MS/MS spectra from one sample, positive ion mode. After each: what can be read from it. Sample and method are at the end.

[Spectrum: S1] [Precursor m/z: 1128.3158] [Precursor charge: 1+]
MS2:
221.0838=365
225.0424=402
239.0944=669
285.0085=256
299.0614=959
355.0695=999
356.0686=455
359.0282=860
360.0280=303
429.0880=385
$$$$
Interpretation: Likely siloxane background ion. (p = 0.95). Elutes at 20.4 min.

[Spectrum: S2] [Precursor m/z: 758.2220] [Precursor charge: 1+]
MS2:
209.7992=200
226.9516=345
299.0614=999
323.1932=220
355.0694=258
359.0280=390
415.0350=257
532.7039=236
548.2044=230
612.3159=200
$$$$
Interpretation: Likely siloxane background ion. This scan alone may not settle the call. (p = 0.93). Elutes at 20.5 min.

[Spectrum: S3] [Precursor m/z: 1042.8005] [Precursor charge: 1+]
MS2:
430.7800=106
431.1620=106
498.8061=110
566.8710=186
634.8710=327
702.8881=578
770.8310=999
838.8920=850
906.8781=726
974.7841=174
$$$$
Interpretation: Likely salt cluster ion: C15H11O26F6Na14+. This scan alone may not settle the call. (p = 0.92). Elutes at 20.6 min.

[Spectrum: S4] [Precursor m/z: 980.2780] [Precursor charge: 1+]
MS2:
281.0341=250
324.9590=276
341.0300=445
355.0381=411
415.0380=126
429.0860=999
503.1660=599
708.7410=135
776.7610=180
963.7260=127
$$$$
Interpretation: Likely siloxane background ion. This scan alone may not settle the call. (p = 0.93). Elutes at 20.5 min.

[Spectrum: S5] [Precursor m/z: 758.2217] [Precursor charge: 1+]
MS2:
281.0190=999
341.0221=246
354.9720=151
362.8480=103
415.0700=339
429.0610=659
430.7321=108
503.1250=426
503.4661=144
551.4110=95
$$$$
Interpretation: Likely siloxane background ion. This scan alone may not settle the call. (p = 0.93). Elutes at 20.2 min.

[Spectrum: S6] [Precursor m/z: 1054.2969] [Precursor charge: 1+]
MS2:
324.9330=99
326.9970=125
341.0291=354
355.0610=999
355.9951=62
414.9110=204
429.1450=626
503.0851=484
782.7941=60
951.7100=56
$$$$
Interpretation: Likely siloxane background ion. This scan alone may not settle the call. (p = 0.93). Elutes at 20.4 min.

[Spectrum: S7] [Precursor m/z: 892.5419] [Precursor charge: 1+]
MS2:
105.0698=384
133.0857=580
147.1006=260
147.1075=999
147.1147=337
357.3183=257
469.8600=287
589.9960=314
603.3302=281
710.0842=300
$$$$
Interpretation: Best ion formula, uncertain: C48H78NO14+. This scan alone may not settle the call. Much of the strong signal is not assigned to this ion. Elutes at 20.4 min.

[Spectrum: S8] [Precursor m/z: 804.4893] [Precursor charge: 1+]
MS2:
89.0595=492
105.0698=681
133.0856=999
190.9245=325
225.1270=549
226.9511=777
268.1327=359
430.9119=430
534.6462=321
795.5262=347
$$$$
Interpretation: Small ions: 133.0856 C6H13O3+, 105.0698 C8H9+, 89.0595 C4H9O2+. Often a marker: 133.0856 (polyethylene glycol unit), 89.0595 (polyethylene glycol unit); isomers are possible. No formula scored well. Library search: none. Elutes at 20.6 min.

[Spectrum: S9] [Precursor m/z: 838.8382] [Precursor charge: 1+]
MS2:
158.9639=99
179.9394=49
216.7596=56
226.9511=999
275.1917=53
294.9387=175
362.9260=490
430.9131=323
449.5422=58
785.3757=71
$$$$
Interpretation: Likely salt cluster ion: C12H8O20F6Na11+. (p = 0.89). Elutes at 20.4 min.

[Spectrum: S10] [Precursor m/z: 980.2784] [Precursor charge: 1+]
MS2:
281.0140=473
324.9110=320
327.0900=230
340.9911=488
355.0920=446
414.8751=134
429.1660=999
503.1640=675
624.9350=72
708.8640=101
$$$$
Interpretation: Likely siloxane background ion. This scan alone may not settle the call. (p = 0.93). Elutes at 20.4 min.

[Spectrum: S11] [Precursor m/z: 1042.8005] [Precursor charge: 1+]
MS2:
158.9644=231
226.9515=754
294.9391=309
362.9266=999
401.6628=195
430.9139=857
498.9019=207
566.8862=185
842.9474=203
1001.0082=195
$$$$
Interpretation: Likely salt cluster ion: C15H11O26F6Na14+. (p = 0.94). Elutes at 20.6 min.

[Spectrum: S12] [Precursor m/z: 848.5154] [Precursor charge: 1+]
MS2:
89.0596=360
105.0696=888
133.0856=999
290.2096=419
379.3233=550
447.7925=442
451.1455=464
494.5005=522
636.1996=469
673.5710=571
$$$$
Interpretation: Small ions: 133.0856 C6H13O3+, 105.0696 C8H9+, 89.0596 C4H9O2+. Often a marker: 133.0856 (polyethylene glycol unit), 89.0596 (polyethylene glycol unit); isomers are possible. No formula scored well. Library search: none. Elutes at 20.5 min.

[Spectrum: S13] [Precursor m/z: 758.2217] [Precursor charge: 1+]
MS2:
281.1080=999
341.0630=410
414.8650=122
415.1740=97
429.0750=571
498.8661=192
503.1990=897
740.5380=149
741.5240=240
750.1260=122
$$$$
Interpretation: Likely siloxane background ion. This scan alone may not settle the call. (p = 0.93). Elutes at 20.1 min.

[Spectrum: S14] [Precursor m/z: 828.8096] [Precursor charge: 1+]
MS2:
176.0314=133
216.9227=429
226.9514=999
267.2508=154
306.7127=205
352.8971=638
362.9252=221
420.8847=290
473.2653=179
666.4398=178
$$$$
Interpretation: Likely salt cluster ion: C11H11O22ClNa13+. (p = 0.82). Elutes at 20.2 min.

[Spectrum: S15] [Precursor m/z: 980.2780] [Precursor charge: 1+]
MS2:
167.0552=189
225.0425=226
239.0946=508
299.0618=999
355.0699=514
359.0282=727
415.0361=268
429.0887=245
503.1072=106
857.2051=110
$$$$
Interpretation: Likely siloxane background ion. (p = 0.95). Elutes at 20.5 min.

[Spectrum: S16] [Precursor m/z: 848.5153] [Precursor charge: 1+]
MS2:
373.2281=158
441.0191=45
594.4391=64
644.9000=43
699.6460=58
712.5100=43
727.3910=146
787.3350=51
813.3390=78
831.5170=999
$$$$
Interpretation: Best ion formula, uncertain: C46H74NO13+. Elutes at 20.1 min.

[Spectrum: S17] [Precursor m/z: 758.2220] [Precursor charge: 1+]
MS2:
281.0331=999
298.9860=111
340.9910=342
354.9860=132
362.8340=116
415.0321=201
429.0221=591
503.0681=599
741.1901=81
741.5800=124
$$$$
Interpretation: Likely siloxane background ion. This scan alone may not settle the call. (p = 0.93). Elutes at 20.5 min.

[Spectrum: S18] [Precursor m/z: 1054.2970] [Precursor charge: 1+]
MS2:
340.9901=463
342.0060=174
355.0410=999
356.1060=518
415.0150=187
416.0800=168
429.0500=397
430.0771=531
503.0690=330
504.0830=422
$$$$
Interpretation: Likely siloxane background ion. This scan alone may not settle the call. (p = 0.93). Elutes at 20.5 min.

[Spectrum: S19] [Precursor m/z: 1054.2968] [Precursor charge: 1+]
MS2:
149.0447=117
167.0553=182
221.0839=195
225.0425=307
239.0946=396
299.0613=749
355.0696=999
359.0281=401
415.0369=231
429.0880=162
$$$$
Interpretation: Likely siloxane background ion. (p = 0.95). Elutes at 20.1 min.

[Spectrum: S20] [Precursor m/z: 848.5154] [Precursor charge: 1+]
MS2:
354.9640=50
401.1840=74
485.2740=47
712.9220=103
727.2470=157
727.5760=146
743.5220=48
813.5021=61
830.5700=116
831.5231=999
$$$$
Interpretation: Best ion formula, uncertain: C46H74NO13+. Much of the strong signal is not assigned to this ion. Elutes at 20.5 min.

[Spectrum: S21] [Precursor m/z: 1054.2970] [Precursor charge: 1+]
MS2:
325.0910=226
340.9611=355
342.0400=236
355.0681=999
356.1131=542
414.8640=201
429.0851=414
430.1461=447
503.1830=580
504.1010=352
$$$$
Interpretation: Likely siloxane background ion. This scan alone may not settle the call. (p = 0.93). Elutes at 20.2 min.

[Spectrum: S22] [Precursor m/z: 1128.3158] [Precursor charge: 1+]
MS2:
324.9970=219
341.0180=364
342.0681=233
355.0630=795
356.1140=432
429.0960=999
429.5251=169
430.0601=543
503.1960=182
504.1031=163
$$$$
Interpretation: Likely siloxane background ion. This scan alone may not settle the call. (p = 0.93). Elutes at 20.4 min.

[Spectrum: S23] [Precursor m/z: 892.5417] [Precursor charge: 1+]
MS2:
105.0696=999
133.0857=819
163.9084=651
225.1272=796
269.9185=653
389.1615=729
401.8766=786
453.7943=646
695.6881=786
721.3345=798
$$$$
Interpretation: Best ion formula, uncertain: C48H78NO14+. This scan alone may not settle the call. Much of the strong signal is not assigned to this ion. Elutes at 20.1 min.

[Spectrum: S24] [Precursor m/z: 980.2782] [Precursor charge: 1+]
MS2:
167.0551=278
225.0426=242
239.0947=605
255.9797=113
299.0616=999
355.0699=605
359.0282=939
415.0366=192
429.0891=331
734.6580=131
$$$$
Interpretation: Likely siloxane background ion. (p = 0.95). Elutes at 20.2 min.

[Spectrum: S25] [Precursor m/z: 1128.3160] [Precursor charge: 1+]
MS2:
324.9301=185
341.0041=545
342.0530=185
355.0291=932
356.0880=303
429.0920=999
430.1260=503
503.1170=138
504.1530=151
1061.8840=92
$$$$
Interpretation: Likely siloxane background ion. This scan alone may not settle the call. (p = 0.93). Elutes at 20.6 min.

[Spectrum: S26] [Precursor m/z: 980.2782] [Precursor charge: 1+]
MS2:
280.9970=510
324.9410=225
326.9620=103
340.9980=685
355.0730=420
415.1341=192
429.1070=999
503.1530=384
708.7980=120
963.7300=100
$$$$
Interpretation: Likely siloxane background ion. This scan alone may not settle the call. (p = 0.93). Elutes at 20.2 min.

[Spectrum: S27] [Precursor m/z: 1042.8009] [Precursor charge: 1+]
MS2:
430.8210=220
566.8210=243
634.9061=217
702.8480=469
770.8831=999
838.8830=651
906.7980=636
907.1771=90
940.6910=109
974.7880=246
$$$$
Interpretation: Likely salt cluster ion: C15H11O26F6Na14+. This scan alone may not settle the call. (p = 0.92). Elutes at 20.4 min.

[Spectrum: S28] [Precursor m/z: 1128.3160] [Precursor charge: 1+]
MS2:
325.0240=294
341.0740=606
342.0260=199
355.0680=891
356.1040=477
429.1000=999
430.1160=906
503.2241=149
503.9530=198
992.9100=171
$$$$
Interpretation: Likely siloxane background ion. This scan alone may not settle the call. (p = 0.93). Elutes at 20.2 min.

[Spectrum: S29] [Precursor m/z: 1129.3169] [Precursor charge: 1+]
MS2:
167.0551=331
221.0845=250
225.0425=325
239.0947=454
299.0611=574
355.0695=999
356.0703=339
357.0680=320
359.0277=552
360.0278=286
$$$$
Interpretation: Likely siloxane background ion. (p = 0.95). Elutes at 20.6 min.

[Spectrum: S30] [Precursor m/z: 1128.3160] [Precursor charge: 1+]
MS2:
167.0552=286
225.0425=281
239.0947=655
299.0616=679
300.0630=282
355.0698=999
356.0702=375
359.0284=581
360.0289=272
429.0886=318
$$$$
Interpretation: Likely siloxane background ion. (p = 0.95). Elutes at 20.2 min.

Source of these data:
Organism: Komagataella phaffii
MS platform: Orbitrap ID-X
Preparation in this study: Reverse phase Acquity HSS T3 column (2.1x150 mm, 1.8 um), ACN/water and IPA/ACN with ammonium formate and formic acid, 23 min gradient; Orbitrap ID-X, positive mode, MSn with ion trap MS3.
Material: yeast cells
Method: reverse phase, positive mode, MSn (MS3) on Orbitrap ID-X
Project: Komagataella phaffii lipids RP IDX
